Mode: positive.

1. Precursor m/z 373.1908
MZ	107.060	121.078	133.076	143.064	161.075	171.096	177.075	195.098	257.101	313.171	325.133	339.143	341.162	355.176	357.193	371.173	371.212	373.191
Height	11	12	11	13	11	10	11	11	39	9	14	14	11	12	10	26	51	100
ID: Formula: undetermined. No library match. Elutes at 226 s.

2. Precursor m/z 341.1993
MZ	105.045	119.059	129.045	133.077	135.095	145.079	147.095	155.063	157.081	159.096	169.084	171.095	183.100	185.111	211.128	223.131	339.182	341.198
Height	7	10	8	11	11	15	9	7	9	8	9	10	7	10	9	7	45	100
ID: By mass alone: 105.045 C6H5N2+. Formula: undetermined. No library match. Elutes at 232 s.

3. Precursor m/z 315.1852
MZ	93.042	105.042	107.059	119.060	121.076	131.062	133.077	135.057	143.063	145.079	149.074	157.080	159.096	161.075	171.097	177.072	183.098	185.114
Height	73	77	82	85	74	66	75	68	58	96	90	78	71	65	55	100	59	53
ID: By mass alone: 119.060 C7H7N2+. Formula: undetermined. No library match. Elutes at 235 s.

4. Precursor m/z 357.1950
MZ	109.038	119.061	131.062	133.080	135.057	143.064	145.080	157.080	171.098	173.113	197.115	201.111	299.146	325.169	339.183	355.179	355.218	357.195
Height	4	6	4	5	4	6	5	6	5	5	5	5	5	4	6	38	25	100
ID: Mass differences fit H2O to 339.183, CH4O to 325.169. By mass alone: 119.061 C7H7N2+. Formula: undetermined. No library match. Elutes at 229 s.

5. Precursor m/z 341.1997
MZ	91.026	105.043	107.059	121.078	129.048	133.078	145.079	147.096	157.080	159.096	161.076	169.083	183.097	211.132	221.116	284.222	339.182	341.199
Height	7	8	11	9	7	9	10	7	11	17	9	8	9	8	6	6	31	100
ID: Formula: undetermined. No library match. Elutes at 227 s.

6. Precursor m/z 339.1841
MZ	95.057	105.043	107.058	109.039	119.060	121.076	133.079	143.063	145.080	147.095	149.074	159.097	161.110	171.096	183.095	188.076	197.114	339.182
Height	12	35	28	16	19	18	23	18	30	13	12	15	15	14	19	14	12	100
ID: By mass alone: 119.060 C7H7N2+. Formula: undetermined. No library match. Elutes at 228 s.

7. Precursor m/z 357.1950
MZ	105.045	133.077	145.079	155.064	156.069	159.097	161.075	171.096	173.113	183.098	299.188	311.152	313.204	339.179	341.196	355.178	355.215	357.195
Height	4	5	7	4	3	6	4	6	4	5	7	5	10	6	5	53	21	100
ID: Mass differences fit CO2 to 313.204, C2H6O to 311.152. By mass alone: 105.045 C6H5N2+. Formula: undetermined. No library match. Elutes at 227 s.

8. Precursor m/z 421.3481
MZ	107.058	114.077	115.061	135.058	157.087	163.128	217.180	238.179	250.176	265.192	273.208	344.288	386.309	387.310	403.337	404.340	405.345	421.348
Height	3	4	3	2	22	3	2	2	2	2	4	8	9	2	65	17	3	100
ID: Mass differences fit H2O to 403.337, H2O + NH3 to 386.309. Formula: undetermined. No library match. Elutes at 227 s.

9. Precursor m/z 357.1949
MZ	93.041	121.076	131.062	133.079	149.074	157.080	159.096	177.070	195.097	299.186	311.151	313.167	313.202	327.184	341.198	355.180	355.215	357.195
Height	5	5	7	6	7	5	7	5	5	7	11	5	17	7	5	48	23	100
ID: Mass differences fit CH2O to 327.184. Formula: undetermined. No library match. Elutes at 225 s.

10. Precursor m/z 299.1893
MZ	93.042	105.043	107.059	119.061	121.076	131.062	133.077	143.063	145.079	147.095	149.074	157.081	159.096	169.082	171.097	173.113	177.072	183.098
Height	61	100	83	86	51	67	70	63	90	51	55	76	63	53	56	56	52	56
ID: Formula: undetermined. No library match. Elutes at 236 s.

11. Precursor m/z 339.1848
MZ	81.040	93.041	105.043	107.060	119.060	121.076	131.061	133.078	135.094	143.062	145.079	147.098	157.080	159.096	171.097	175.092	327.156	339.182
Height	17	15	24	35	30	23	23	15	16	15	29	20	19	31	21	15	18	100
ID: By mass alone: 119.060 C7H7N2+. Formula: undetermined. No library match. Elutes at 230 s.

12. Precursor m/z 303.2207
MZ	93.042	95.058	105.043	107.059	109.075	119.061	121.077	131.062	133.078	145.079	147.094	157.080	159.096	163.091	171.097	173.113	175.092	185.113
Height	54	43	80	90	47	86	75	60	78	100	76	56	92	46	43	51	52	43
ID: Formula: undetermined. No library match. Elutes at 231 s.

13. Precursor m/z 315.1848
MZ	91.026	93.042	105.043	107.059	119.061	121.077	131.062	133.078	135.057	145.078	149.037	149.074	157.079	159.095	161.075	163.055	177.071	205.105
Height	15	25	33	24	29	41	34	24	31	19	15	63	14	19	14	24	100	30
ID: By mass alone: 163.055 C13H7+, 119.061 C7H7N2+. Formula: undetermined. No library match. Elutes at 233 s.

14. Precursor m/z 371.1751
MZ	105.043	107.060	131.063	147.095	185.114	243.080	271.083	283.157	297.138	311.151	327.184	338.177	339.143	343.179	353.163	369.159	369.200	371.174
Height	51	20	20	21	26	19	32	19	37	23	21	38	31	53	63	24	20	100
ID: Mass differences fit H2O to 353.163, CO to 343.179, CO2 to 327.184. Formula: undetermined. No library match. Elutes at 236 s.

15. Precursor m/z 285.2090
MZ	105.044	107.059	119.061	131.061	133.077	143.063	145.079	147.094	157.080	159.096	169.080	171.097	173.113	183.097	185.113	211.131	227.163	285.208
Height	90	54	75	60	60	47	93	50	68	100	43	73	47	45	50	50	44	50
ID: By mass alone: 119.061 C7H7N2+. Formula: undetermined. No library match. Elutes at 230 s.

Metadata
Source: Sarcophyton glaucum
MS platform: maXis
Study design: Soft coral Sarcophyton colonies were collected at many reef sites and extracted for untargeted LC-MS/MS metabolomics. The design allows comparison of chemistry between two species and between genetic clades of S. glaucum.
Genotype: clade D
Latitude and longitude as deposited: 7.21 N, 134.38 E
Method: C18 reverse phase, ESI positive, maXis
Material: soft coral tissue, dried
Extract: dichloromethane-methanol (1:1)
Dataset: Sarcophyton coral samples from Palau
Tags: coral
